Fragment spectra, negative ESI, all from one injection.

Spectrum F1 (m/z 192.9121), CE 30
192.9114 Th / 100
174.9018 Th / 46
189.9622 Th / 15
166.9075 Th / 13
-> Likely inorganic or metal-containing ion. This scan alone may not settle the call. Estimated probability 0.78. Eluted at 119 s.

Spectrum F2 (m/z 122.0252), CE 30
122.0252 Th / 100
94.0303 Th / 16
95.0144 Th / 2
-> Likely formula C6H5NO2 ([M-H]-, ion C6H4NO2-). This scan alone may not settle the call. Estimated probability 0.85. Eluted at 120 s.
Assigned peaks: 94.0303 C5H4NO- (CO lost) | 95.0144 C5H3O2- (HCN lost) | 122.0252 C6H4NO2- precursor

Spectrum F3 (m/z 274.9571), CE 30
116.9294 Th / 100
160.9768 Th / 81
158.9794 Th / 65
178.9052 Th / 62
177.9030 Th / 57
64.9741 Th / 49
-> Likely inorganic or metal-containing ion. Estimated probability 0.65. Eluted at 120 s.

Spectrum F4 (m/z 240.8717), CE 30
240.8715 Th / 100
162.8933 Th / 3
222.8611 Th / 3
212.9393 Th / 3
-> Likely inorganic or metal-containing ion. Estimated probability 0.80. Eluted at 121 s.

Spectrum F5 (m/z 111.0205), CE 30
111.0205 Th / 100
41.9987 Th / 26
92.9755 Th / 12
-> The ion is C4H3N2O2-. This scan alone may not settle the call. Estimated probability 0.97. Eluted at 121 s.
Assigned peaks: 41.9987 CNO- (C3H3NO lost) | 111.0205 C4H3N2O2- precursor

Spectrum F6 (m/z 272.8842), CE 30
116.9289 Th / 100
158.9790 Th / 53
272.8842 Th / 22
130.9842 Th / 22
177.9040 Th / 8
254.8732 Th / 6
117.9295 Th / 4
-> Likely inorganic or metal-containing ion. Estimated probability 0.80. Eluted at 121 s.

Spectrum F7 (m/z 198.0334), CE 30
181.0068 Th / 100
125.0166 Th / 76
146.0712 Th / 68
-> [M-H]- of C9H10ClNO2; a weak lead is Fenclonine, NC(Cc1ccc(Cl)cc1)C(=O)O or something close to it. Estimated probability 0.52. Eluted at 121 s.
Assigned peaks: 125.0166 C7H6Cl- (C2H3NO2 lost) | 181.0068 C9H6ClO2- (NH3 lost)
Structure candidates for C9H10ClNO2 [M-H]-, most likely first: Fenclonine, NC(Cc1ccc(Cl)cc1)C(=O)O (48%) | 2-Chloro-phenylalanine, NC(Cc1ccccc1Cl)C(=O)O (19%) | 3-chloro-phenylalanine, NC(Cc1cccc(Cl)c1)C(=O)O (16%) | something else (17%)

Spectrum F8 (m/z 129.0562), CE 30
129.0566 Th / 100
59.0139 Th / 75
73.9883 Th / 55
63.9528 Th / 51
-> The ion is C6H9O3-. Eluted at 121 s.

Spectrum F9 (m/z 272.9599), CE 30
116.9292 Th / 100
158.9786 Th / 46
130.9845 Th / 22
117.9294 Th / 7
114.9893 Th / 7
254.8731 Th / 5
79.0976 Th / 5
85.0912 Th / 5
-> Likely inorganic or metal-containing ion. Estimated probability 0.80. The spectrum may be mixed. Eluted at 121 s.

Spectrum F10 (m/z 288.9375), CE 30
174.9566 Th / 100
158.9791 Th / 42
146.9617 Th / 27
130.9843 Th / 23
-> Likely inorganic or metal-containing ion. Estimated probability 0.80. Eluted at 122 s.

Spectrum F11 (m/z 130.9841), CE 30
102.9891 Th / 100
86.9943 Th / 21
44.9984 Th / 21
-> Likely magnesium adduct ion: MgC2H3O5-. Estimated probability 0.80. Eluted at 122 s.

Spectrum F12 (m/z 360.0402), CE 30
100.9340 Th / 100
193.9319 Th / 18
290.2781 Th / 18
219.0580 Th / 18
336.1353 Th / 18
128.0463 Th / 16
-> Likely inorganic or metal-containing ion. This scan alone may not settle the call. Estimated probability 0.78. Eluted at 122 s.

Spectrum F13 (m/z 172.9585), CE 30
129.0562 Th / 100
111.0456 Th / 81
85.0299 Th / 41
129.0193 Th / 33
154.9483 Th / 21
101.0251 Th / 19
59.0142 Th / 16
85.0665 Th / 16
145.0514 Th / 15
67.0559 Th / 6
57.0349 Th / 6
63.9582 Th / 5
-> Not annotated. The spectrum may be mixed. Eluted at 122 s.

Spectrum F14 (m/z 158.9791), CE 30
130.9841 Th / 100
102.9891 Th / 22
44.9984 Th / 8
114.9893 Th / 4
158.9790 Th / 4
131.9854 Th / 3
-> Likely magnesium adduct ion: MgC3H3O6-. Estimated probability 0.86. Eluted at 122 s.

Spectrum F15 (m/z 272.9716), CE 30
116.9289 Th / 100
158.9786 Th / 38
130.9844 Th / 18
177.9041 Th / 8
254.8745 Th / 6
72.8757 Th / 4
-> Likely inorganic or metal-containing ion. Estimated probability 0.80. The spectrum may be mixed. Eluted at 122 s.

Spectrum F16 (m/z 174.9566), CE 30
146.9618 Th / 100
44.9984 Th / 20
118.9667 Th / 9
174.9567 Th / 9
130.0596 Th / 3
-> Likely inorganic or metal-containing ion. This scan alone may not settle the call. Estimated probability 0.78. Eluted at 123 s.

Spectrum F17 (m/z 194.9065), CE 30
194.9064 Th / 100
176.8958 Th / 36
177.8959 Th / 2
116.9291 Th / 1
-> Likely inorganic or metal-containing ion. Estimated probability 0.80. Eluted at 123 s.

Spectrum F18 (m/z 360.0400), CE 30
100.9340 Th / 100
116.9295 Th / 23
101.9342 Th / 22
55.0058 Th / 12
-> Likely inorganic or metal-containing ion. Estimated probability 0.65. Eluted at 124 s.

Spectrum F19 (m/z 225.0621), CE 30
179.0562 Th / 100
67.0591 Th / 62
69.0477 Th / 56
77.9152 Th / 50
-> The ion is C7H13O8-. Much of the strong signal is not assigned to this ion. Eluted at 124 s.

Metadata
Acquired on: Thermo Orbitrap Exploris 120
Method: negative ion mode
Group: thermophile
Strain: isolate BR2
Material: sterilized milk culture
Treatment: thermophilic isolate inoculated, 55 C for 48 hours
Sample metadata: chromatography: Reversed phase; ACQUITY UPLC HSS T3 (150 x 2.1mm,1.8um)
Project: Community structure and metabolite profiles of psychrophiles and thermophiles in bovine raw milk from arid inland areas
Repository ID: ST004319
